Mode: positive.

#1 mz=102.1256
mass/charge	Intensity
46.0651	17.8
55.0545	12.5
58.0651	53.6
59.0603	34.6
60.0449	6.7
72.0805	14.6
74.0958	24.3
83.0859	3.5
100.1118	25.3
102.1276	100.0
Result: Likely formula C6H15N ([M+H]+, ion C6H16N+). Observed at 14.7 min.
Fragment ions: 46.0651 C2H8N+ (loss of C4H8); 55.0545 C4H7+ (loss of C2H9N); 58.0651 C3H8N+ (loss of C3H8); 72.0805 C4H10N+ (loss of C2H6); 74.0958 C4H12N+ (loss of C2H4); 102.1276 C6H16N+ (precursor)
Chance of each structure for C6H15N [M+H]+: 27% Triethylamine, CCN(CC)CC; 12% hexylamine, CCCCCCN; 61% none of these

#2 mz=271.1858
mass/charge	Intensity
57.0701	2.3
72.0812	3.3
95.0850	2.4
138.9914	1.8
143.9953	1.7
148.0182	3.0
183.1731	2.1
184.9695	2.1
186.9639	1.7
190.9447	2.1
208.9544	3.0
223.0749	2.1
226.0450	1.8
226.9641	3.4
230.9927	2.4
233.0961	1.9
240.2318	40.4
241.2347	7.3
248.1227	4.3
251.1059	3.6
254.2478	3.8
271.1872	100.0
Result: Fragments with one fitting formula: 72.0812 C4H10N+, 57.0701 C4H9+. Observed at 7.1 min.

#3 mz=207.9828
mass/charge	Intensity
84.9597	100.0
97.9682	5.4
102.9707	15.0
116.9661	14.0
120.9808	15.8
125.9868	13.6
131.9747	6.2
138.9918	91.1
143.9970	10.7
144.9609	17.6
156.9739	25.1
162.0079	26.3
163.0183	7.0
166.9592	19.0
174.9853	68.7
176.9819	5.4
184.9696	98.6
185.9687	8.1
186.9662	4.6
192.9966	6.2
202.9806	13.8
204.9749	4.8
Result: Reads as inorganic or metal-containing ion. Observed at 1.5 min.

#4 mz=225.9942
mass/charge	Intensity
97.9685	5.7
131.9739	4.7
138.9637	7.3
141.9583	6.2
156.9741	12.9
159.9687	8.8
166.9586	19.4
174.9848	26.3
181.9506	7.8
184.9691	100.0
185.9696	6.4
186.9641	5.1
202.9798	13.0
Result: Reads as inorganic or metal-containing ion. Observed at 3.3 min.

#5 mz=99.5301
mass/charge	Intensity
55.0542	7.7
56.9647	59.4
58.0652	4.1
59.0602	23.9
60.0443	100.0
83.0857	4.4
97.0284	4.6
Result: Unknown. Observed at 15.7 min.

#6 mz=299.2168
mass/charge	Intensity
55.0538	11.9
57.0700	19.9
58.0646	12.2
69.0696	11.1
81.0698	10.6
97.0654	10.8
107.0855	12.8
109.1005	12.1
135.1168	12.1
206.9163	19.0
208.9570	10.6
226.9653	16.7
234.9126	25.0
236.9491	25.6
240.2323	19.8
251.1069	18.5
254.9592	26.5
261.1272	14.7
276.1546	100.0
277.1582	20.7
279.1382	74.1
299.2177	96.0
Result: Fragments with one fitting formula: 135.1168 C10H15+, 107.0855 C8H11+, 81.0698 C6H9+, 69.0696 C5H9+, 58.0646 C3H8N+, 57.0700 C4H9+, 55.0538 C4H7+. Observed at 8.2 min.

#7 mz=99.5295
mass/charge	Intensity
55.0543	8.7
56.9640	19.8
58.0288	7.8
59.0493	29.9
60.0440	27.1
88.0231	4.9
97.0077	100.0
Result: No confident match or formula. Observed at 2.7 min.

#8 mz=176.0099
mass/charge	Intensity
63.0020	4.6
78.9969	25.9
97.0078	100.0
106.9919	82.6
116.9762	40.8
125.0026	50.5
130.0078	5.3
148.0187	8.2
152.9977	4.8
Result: Formula candidates: C5H7NO4P+ (score 0.24, explains 47%). Observed at 2.0 min.

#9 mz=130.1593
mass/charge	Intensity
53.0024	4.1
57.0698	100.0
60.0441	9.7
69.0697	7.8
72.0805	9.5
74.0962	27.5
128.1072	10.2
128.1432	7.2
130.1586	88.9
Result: Ion formula probably C8H20N+. This scan alone may not settle the call. Observed at 14.4 min.
Fragment ions: 57.0698 C4H9+ (loss of C4H11N); 69.0697 C5H9+ (loss of C3H11N); 72.0805 C4H10N+ (loss of C4H10); 74.0962 C4H12N+ (loss of C4H8); 130.1586 C8H20N+ (precursor)

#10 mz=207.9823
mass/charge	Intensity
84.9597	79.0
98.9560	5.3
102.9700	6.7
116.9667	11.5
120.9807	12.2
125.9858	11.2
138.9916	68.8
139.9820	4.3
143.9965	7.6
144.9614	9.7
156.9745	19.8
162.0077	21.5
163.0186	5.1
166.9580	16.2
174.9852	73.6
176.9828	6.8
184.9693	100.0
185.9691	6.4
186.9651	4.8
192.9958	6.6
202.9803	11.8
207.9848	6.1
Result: Reads as inorganic or metal-containing ion. Observed at 2.4 min.

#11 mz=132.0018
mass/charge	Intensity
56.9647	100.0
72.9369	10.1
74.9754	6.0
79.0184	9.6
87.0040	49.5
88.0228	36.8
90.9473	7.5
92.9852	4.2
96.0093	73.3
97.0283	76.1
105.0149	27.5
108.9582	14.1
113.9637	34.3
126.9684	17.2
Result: No confident match or formula. Observed at 2.9 min.

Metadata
Source: Taonia atomaria
Instrument: LCMS-qTOF
Preparation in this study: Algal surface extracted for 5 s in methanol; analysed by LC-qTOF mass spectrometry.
Extract: methanol, 5 s surface dip
Material: algal surface extract
Project: Taonia atomaria EMPREINTES project
